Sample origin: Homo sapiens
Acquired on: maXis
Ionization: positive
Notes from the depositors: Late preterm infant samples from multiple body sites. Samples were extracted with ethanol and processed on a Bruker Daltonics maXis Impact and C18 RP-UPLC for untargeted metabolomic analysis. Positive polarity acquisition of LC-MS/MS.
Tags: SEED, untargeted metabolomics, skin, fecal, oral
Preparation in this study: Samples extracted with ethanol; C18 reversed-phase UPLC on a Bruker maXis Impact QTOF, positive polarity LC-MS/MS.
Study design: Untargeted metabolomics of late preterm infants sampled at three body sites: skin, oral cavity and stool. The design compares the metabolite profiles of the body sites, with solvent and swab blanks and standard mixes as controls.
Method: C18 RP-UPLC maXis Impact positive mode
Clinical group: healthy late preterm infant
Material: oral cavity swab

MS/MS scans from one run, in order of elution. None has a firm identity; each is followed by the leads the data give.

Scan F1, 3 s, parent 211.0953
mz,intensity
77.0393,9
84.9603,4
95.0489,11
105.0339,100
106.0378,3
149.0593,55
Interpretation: Likely 2-(2-Hydroxyethoxy)ethyl benzoate, O=C(OCCOCCO)c1ccccc1 (C11H14O4, [M+H]+).
Candidates for C11H14O4 [M+H]+, with the chance of each: 2-(2-Hydroxyethoxy)ethyl benzoate, O=C(OCCOCCO)c1ccccc1: 0.74; other: 0.26
Assigned peaks: 77.0393 C6H5+ phenyl; 95.0489 C6H7O+ (C5H8O3 lost); 105.0339 C7H5O+ benzoyl; 149.0593 C9H9O2+ (piece *CCOC(=O)c1ccccc1)

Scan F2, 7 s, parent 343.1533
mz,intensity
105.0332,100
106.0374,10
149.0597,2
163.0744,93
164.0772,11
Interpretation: Tentatively Di(propylene glycol) dibenzoate, CC(COCC(C)OC(=O)c1ccccc1)OC(=O)c1ccccc1 (C20H22O5, [M+H]+). Likely class: Benzene and substituted derivatives.
Candidates for C20H22O5 [M+H]+, with the chance of each: Di(propylene glycol) dibenzoate, CC(COCC(C)OC(=O)c1ccccc1)OC(=O)c1ccccc1: 0.61; 2-(2-benzoyloxypropoxy)propyl benzoate, CC(COC(=O)c1ccccc1)OCC(C)OC(=O)c1ccccc1: 0.11; 3-(3-benzoyloxypropoxy)propyl benzoate, O=C(OCCCOCCCOC(=O)c1ccccc1)c1ccccc1: 0.10; 2-(1-benzoyloxypropan-2-yloxy)propyl benzoate, CC(COC(=O)c1ccccc1)OC(C)COC(=O)c1ccccc1: 0.09; other: 0.09
Assigned peaks: 105.0332 C7H5O+; 163.0744 C10H11O2+ (C10H12O3 lost)

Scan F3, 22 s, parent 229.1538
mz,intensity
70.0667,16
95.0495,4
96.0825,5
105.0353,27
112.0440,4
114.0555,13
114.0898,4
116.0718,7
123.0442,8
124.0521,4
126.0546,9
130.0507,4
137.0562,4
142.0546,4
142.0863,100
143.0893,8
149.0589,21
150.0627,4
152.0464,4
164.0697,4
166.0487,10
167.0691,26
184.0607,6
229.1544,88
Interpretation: Ion formula probably C11H21N2O3+. A better scan would help confirm this.
Candidates for C11H20N2O3 [M]+, with the chance of each: Tmap, CC(C(=O)N1CCCC1C(=O)[O-])[N+](C)(C)C: 0.30; other: 0.70
Assigned peaks: 70.0667 C4H8N+ (C7H13NO3 lost); 95.0495 C6H7O+ (C5H14N2O2 lost); 96.0825 C6H10N+ (C5H11NO3 lost); 105.0353 C7H5O+ (C4H16N2O2 lost); 114.0555 C5H8NO2+ (C6H13NO lost); 114.0898 C6H12NO+ (C5H9NO2 lost); 116.0718 C5H10NO2+ (C6H11NO lost); 123.0442 C7H7O2+ (C4H14N2O lost); 126.0546 C6H8NO2+ (C5H13NO lost); 130.0507 C5H8NO3+ (C6H13N lost); 142.0863 C7H12NO2+ (C4H9NO lost); 229.1544 precursor

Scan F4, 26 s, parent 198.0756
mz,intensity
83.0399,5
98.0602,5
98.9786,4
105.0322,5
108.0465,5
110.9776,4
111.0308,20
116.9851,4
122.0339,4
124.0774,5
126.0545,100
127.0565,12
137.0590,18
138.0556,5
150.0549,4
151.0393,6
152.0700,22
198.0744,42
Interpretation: Ion formula probably C9H12NO4+.
Assigned peaks: 98.0602 C5H8NO+ (C4H4O3 lost); 105.0322 C7H5O+ (C2H7NO3 lost); 108.0465 C6H6NO+ (C3H6O3 lost); 124.0774 C7H10NO+ (C2H2O3 lost); 126.0545 C6H8NO2+ (C3H4O2 lost); 137.0590 C8H9O2+ (CH3NO2 lost); 138.0556 C7H8NO2+ (C2H4O2 lost); 150.0549 C8H8NO2+ (CH4O2 lost); 151.0393 C8H7O3+ (CH5NO lost); 152.0700 C8H10NO2+ (CH2O2 lost); 198.0744 precursor

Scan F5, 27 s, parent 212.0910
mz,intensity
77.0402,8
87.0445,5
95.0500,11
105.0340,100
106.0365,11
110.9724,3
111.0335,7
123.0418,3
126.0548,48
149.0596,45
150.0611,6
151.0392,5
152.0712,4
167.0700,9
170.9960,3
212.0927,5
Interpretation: Ion formula probably C10H14NO4+. A better scan would help confirm this.
Assigned peaks: 77.0402 C6H5+ (C4H9NO4 lost); 87.0445 C4H7O2+ (C6H7NO2 lost); 95.0500 C6H7O+ (C4H7NO3 lost); 105.0340 C7H5O+ (C3H9NO3 lost); 126.0548 C6H8NO2+ (C4H6O2 lost); 149.0596 C9H9O2+ (CH5NO2 lost); 151.0392 C8H7O3+ (C2H7NO lost); 167.0700 C9H11O3+ (CH3NO lost); 212.0927 precursor

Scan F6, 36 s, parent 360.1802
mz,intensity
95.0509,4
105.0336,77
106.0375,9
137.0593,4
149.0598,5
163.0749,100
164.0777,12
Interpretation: Tentatively Di(propylene glycol) dibenzoate, CC(COCC(C)OC(=O)c1ccccc1)OC(=O)c1ccccc1 (C20H22O5, [M+NH4]+).
Candidates for C20H22O5 [M+NH4]+, with the chance of each: Di(propylene glycol) dibenzoate, CC(COCC(C)OC(=O)c1ccccc1)OC(=O)c1ccccc1: 0.63; 2-(2-benzoyloxypropoxy)propyl benzoate, CC(COC(=O)c1ccccc1)OCC(C)OC(=O)c1ccccc1: 0.14; 2-(1-benzoyloxypropan-2-yloxy)propyl benzoate, CC(COC(=O)c1ccccc1)OC(C)COC(=O)c1ccccc1: 0.06; 3-(3-benzoyloxypropoxy)propyl benzoate, O=C(OCCCOCCCOC(=O)c1ccccc1)c1ccccc1: 0.04; other: 0.13
Assigned peaks: 105.0336 C7H5O+; 149.0598 C9H9O2+; 163.0749 C10H11O2+ (C10H15NO3 lost)

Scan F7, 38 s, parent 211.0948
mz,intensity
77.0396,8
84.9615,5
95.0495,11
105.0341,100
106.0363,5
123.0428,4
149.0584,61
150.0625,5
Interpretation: Likely 2-(2-Hydroxyethoxy)ethyl benzoate, O=C(OCCOCCO)c1ccccc1 (C11H14O4, [M+H]+). Likely class: Benzene and substituted derivatives.
Candidates for C11H14O4 [M+H]+, with the chance of each: 2-(2-Hydroxyethoxy)ethyl benzoate, O=C(OCCOCCO)c1ccccc1: 0.75; other: 0.25
Assigned peaks: 77.0396 C6H5+ phenyl; 95.0495 C6H7O+ (C5H8O3 lost); 105.0341 C7H5O+ benzoyl; 149.0584 C9H9O2+ (piece *CCOC(=O)c1ccccc1)

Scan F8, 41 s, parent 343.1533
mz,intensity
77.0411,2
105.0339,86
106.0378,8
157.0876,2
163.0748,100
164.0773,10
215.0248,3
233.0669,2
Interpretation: Tentatively Di(propylene glycol) dibenzoate, CC(COCC(C)OC(=O)c1ccccc1)OC(=O)c1ccccc1 (C20H22O5, [M+H]+).
Candidates for C20H22O5 [M+H]+, with the chance of each: Di(propylene glycol) dibenzoate, CC(COCC(C)OC(=O)c1ccccc1)OC(=O)c1ccccc1: 0.61; 2-(2-benzoyloxypropoxy)propyl benzoate, CC(COC(=O)c1ccccc1)OCC(C)OC(=O)c1ccccc1: 0.11; 3-(3-benzoyloxypropoxy)propyl benzoate, O=C(OCCCOCCCOC(=O)c1ccccc1)c1ccccc1: 0.10; 2-(1-benzoyloxypropan-2-yloxy)propyl benzoate, CC(COC(=O)c1ccccc1)OC(C)COC(=O)c1ccccc1: 0.09; other: 0.09
Assigned peaks: 105.0339 C7H5O+; 163.0748 C10H11O2+ (C10H12O3 lost)

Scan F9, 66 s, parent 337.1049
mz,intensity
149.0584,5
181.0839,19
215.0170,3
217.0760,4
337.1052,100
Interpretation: Ion formula probably C18H18NaO5+. A better scan would help confirm this.

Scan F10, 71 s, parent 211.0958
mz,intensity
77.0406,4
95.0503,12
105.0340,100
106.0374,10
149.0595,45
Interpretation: Likely 2-(2-Hydroxyethoxy)ethyl benzoate, O=C(OCCOCCO)c1ccccc1 (C11H14O4, [M+H]+).
Candidates for C11H14O4 [M+H]+, with the chance of each: 2-(2-Hydroxyethoxy)ethyl benzoate, O=C(OCCOCCO)c1ccccc1: 0.75; other: 0.25
Assigned peaks: 95.0503 C6H7O+ (C5H8O3 lost); 105.0340 C7H5O+ benzoyl; 149.0595 C9H9O2+ (piece *CCOC(=O)c1ccccc1)

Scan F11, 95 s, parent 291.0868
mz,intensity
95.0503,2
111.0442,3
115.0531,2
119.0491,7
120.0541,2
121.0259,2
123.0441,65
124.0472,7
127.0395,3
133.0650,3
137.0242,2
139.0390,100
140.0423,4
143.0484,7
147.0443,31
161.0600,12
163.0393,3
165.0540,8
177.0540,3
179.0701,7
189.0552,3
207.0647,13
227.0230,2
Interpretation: Likely epicatechin, Oc1cc(O)c2c(c1)OC(c1ccc(O)c(O)c1)C(O)C2 (C15H14O6, [M+H]+). Likely class: Flavonoids.
Candidates for C15H14O6 [M+H]+, with the chance of each: epicatechin, Oc1cc(O)c2c(c1)OC(c1ccc(O)c(O)c1)C(O)C2: 0.82; other: 0.18
Assigned peaks: 119.0491 C8H7O+ (C7H8O5 lost); 123.0441 C7H7O2+ (C8H8O4 lost); 139.0390 C7H7O3+ (C8H8O3 lost); 143.0484 C10H7O+ (C5H8O5 lost); 147.0443 C9H7O2+ (C6H8O4 lost); 161.0600 C10H9O2+ (C5H6O4 lost); 165.0540 C9H9O3+ (C6H6O3 lost); 179.0701 C10H11O3+ (C5H4O3 lost); 207.0647 C11H11O4+ (C4H4O2 lost)

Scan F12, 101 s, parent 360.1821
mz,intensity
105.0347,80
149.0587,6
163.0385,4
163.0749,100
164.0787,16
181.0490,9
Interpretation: Tentatively Di(propylene glycol) dibenzoate, CC(COCC(C)OC(=O)c1ccccc1)OC(=O)c1ccccc1 (C20H22O5, [M+NH4]+). Likely class: Benzene and substituted derivatives.
Candidates for C20H22O5 [M+NH4]+, with the chance of each: Di(propylene glycol) dibenzoate, CC(COCC(C)OC(=O)c1ccccc1)OC(=O)c1ccccc1: 0.62; 2-(2-benzoyloxypropoxy)propyl benzoate, CC(COC(=O)c1ccccc1)OCC(C)OC(=O)c1ccccc1: 0.14; 2-(1-benzoyloxypropan-2-yloxy)propyl benzoate, CC(COC(=O)c1ccccc1)OC(C)COC(=O)c1ccccc1: 0.06; 3-(3-benzoyloxypropoxy)propyl benzoate, O=C(OCCCOCCCOC(=O)c1ccccc1)c1ccccc1: 0.04; other: 0.14
Assigned peaks: 105.0347 C7H5O+; 149.0587 C9H9O2+; 163.0385 C9H7O3+ (C11H19NO2 lost); 163.0749 C10H11O2+ (C10H15NO3 lost); 181.0490 C9H9O4+ (C11H17NO lost)

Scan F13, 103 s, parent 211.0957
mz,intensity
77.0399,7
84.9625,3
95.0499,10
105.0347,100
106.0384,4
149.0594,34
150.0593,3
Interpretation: Likely 2-(2-Hydroxyethoxy)ethyl benzoate, O=C(OCCOCCO)c1ccccc1 (C11H14O4, [M+H]+). Likely class: Benzene and substituted derivatives.
Candidates for C11H14O4 [M+H]+, with the chance of each: 2-(2-Hydroxyethoxy)ethyl benzoate, O=C(OCCOCCO)c1ccccc1: 0.74; other: 0.26
Assigned peaks: 77.0399 C6H5+ phenyl; 95.0499 C6H7O+ (C5H8O3 lost); 105.0347 C7H5O+ benzoyl; 149.0594 C9H9O2+ (piece *CCOC(=O)c1ccccc1)

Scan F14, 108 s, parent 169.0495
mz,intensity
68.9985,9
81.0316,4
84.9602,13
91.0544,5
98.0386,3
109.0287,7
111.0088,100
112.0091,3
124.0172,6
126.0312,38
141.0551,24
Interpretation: Tentatively 2,6-Dimethoxyquinone, COC1=CC(=O)C=C(OC)C1=O (C8H8O4, [M+H]+). Likely class: Organooxygen compounds.
Candidates for C8H8O4 [M+H]+, with the chance of each: 2,6-Dimethoxyquinone, COC1=CC(=O)C=C(OC)C1=O: 0.60; 2,5-Dimethoxy-1,4-benzoquinone, COC1=CC(=O)C(OC)=CC1=O: 0.14; 4,5-dimethoxycyclohexa-3,5-diene-1,2-dione, COC1=CC(=O)C(=O)C=C1OC: 0.05; 3,5-dimethoxycyclohexa-3,5-diene-1,2-dione, COC1=CC(=O)C(=O)C(OC)=C1: 0.04; other: 0.17
Assigned peaks: 68.9985 C3HO2+ (C5H8O2 lost); 91.0544 C7H7+ (CH2O4 lost); 109.0287 C6H5O2+ (C2H4O2 lost); 111.0088 C5H3O3+ (C3H6O lost); 141.0551 C7H9O3+ (CO lost)

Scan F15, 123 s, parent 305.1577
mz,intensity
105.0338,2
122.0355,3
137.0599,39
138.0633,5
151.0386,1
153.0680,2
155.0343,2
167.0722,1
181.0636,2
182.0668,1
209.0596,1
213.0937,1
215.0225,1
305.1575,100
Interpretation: Likely Hexaethylene glycol, OCCOCCOCCOCCOCCOCCO (C12H26O7, [M+Na]+). This ion alone may not settle the call.
Assigned peaks: 105.0338 C7H5O+; 137.0599 C8H9O2+ (C4H17NaO5 lost); 305.1575 precursor

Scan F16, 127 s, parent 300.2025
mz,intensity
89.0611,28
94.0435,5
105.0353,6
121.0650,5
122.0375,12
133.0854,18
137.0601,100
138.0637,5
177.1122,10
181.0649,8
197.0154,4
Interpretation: Likely Hexaethylene glycol, OCCOCCOCCOCCOCCOCCO (C12H26O7, [M+NH4]+). Likely class: Organooxygen compounds.
Candidates for C12H26O7 [M+NH4]+, with the chance of each: Hexaethylene glycol, OCCOCCOCCOCCOCCOCCO: 0.85; other: 0.15
Assigned peaks: 89.0611 C4H9O2+ (piece *CCOCCO); 105.0353 C7H5O+ (C5H25NO6 lost); 121.0650 C8H9O+ (C4H21NO6 lost); 133.0854 C6H13O3+ (piece *CCOCCOCCO); 137.0601 C8H9O2+ (C4H21NO5 lost)

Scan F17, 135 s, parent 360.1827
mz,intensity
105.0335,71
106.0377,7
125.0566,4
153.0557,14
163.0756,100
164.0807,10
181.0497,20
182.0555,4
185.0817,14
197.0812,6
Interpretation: Tentatively Di(propylene glycol) dibenzoate, CC(COCC(C)OC(=O)c1ccccc1)OC(=O)c1ccccc1 (C20H22O5, [M+NH4]+). Likely class: Benzene and substituted derivatives.
Candidates for C20H22O5 [M+NH4]+, with the chance of each: Di(propylene glycol) dibenzoate, CC(COCC(C)OC(=O)c1ccccc1)OC(=O)c1ccccc1: 0.61; 2-(2-benzoyloxypropoxy)propyl benzoate, CC(COC(=O)c1ccccc1)OCC(C)OC(=O)c1ccccc1: 0.14; 2-(1-benzoyloxypropan-2-yloxy)propyl benzoate, CC(COC(=O)c1ccccc1)OC(C)COC(=O)c1ccccc1: 0.06; 3-(3-benzoyloxypropoxy)propyl benzoate, O=C(OCCCOCCCOC(=O)c1ccccc1)c1ccccc1: 0.04; other: 0.15
Assigned peaks: 105.0335 C7H5O+; 153.0557 C8H9O3+; 163.0756 C10H11O2+ (C10H15NO3 lost); 181.0497 C9H9O4+ (C11H17NO lost); 185.0817 C9H13O4+ (C11H13NO lost); 197.0812 C10H13O4+ (C10H13NO lost)

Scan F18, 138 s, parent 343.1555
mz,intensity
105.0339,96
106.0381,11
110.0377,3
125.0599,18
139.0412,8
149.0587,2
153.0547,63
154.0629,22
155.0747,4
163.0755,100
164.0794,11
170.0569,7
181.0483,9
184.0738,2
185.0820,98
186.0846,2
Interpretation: [M+H]+ of C20H22O5; probably Di(propylene glycol) dibenzoate, CC(COCC(C)OC(=O)c1ccccc1)OC(=O)c1ccccc1 or a near isomer.
Candidates for C20H22O5 [M+H]+, with the chance of each: Di(propylene glycol) dibenzoate, CC(COCC(C)OC(=O)c1ccccc1)OC(=O)c1ccccc1: 0.41; 2-(2-benzoyloxypropoxy)propyl benzoate, CC(COC(=O)c1ccccc1)OCC(C)OC(=O)c1ccccc1: 0.19; 3-(3-benzoyloxypropoxy)propyl benzoate, O=C(OCCCOCCCOC(=O)c1ccccc1)c1ccccc1: 0.09; 2-(1-benzoyloxypropan-2-yloxy)propyl benzoate, CC(COC(=O)c1ccccc1)OC(C)COC(=O)c1ccccc1: 0.07; other: 0.24
Assigned peaks: 105.0339 C7H5O+; 125.0599 C7H9O2+; 139.0412 C7H7O3+; 153.0547 C8H9O3+ (C12H14O2 lost); 163.0755 C10H11O2+ (C10H12O3 lost); 181.0483 C9H9O4+ (C11H14O lost); 185.0820 C9H13O4+ (C11H10O lost)

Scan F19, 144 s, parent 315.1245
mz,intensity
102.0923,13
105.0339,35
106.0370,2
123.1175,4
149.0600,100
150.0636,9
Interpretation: [M+H]+ of C18H18O5; probably Diethylene glycol dibenzoate, O=C(OCCOCCOC(=O)c1ccccc1)c1ccccc1 or a near isomer.
Candidates for C18H18O5 [M+H]+, with the chance of each: Diethylene glycol dibenzoate, O=C(OCCOCCOC(=O)c1ccccc1)c1ccccc1: 0.48; other: 0.52
Assigned peaks: 105.0339 C7H5O+; 149.0600 C9H9O2+ (C9H10O3 lost)
